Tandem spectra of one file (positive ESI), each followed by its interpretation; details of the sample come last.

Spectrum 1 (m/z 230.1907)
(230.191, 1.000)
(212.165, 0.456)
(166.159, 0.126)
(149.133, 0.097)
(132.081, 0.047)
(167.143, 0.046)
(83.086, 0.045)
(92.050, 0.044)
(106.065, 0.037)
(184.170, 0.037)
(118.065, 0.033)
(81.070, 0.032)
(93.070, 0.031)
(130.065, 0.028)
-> Tentative composition C16H24N+. The call may need more than this one scan. It comes off at 6.6 min.

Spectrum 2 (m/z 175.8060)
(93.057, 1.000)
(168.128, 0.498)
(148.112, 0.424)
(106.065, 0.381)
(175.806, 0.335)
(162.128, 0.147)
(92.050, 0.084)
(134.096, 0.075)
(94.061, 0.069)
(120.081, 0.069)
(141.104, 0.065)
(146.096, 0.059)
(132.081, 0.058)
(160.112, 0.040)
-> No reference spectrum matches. No confident formula. It comes off at 6.6 min.

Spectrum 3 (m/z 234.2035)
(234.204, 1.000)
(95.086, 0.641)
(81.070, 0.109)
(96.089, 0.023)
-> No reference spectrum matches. No confident formula. It comes off at 6.7 min.

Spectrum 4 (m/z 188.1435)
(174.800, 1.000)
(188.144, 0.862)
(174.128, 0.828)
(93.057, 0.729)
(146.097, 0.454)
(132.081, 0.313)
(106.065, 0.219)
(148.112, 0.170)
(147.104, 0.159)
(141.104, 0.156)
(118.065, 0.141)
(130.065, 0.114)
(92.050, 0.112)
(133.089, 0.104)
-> Tentative composition C13H18N+. Estimated probability 0.63. It comes off at 6.7 min.
Fragment ions: m/z 188.144 C13H18N+ (precursor); m/z 174.128 C12H16N+; m/z 148.112 C10H14N+; m/z 147.104 C10H13N+•; m/z 146.097 C10H12N+; m/z 133.089 C9H11N+•; m/z 132.081 C9H10N+; m/z 130.065 C9H8N+; m/z 118.065 C8H8N+; m/z 106.065 C7H8N+; m/z 93.057 C6H7N+•; m/z 92.050 C6H6N+

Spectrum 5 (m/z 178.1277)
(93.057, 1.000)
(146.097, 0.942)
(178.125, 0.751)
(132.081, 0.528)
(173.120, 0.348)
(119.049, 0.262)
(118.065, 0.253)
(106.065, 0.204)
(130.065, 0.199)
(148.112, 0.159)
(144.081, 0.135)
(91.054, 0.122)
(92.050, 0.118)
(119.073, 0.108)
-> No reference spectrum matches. No confident formula. It comes off at 6.7 min.

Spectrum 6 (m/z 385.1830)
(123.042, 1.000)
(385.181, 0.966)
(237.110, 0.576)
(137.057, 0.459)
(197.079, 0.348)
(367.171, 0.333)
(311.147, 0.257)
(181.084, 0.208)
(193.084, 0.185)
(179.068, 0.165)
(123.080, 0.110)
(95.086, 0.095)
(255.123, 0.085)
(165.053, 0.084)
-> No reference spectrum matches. Candidate ion formulas, none certain: C17H30NaO8+ (76% of fragment height). Fragments with one fitting formula: 95.086 C7H11+. It comes off at 6.7 min.

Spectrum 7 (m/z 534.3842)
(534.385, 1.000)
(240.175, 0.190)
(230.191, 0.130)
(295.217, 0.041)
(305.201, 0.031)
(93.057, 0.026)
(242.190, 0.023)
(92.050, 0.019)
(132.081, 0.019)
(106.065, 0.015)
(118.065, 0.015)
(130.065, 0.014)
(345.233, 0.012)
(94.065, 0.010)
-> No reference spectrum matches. No confident formula. Fragments with one fitting formula: 132.081 C9H10N+, 130.065 C9H8N+, 118.065 C8H8N+, 106.065 C7H8N+, 94.065 C6H8N+, 92.050 C6H6N+. It comes off at 6.8 min.

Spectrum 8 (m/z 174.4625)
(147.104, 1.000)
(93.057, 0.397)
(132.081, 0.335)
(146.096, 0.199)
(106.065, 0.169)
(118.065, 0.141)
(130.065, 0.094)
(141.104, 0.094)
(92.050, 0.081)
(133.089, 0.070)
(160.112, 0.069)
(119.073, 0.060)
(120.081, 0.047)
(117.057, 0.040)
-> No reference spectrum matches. No confident formula. It comes off at 6.8 min.

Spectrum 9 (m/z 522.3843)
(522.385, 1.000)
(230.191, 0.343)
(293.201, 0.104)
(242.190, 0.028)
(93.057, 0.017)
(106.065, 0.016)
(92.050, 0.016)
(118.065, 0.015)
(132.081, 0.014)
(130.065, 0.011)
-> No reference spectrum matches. Candidate ion formulas, none certain: C36H48N3+ (100% of fragment height). It comes off at 6.8 min.

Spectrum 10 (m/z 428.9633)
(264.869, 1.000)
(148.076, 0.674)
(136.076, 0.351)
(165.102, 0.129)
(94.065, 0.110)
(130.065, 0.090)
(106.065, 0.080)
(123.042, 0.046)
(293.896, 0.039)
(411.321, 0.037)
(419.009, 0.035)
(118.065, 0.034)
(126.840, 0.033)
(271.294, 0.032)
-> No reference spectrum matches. Candidate ion formulas, none certain: C14H12BrCl2N6O+ (75% of fragment height). Fragments with one fitting formula: 165.102 C9H13N2O+, 136.076 C8H10NO+, 130.065 C9H8N+, 106.065 C7H8N+, 94.065 C6H8N+. It comes off at 6.8 min.

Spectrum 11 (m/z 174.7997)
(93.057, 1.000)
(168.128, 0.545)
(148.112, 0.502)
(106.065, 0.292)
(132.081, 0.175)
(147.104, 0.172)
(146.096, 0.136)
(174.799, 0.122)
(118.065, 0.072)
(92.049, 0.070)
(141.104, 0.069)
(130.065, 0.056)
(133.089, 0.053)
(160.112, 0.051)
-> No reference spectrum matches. No confident formula. It comes off at 6.9 min.

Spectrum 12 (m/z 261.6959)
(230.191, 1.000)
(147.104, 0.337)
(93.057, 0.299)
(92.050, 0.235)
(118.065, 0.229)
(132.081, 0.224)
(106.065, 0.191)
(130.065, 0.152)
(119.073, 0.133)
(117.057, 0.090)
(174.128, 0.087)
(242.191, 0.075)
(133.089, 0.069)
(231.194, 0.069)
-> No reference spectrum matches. No confident formula. It comes off at 6.9 min.

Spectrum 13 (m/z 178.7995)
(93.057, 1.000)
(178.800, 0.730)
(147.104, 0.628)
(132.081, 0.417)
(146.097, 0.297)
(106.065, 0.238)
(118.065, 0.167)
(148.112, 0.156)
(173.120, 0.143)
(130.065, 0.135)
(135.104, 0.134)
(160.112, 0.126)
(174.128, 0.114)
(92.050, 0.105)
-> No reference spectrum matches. No confident formula. It comes off at 6.9 min.

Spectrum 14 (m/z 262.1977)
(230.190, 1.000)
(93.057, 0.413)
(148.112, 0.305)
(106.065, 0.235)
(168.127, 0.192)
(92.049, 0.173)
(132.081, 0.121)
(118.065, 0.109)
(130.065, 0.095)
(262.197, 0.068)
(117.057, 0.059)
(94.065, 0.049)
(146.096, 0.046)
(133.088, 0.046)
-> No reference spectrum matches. No confident formula. It comes off at 6.9 min.

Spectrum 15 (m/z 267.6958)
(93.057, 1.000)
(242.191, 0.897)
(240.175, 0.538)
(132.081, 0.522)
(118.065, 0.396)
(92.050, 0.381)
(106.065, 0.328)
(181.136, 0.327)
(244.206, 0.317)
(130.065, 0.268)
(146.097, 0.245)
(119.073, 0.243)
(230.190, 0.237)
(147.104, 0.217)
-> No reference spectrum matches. No confident formula. It comes off at 6.9 min.

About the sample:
Organism listed for the study: Coral
Mass spectrometer: Q Exactive
Study: Coral Organelles
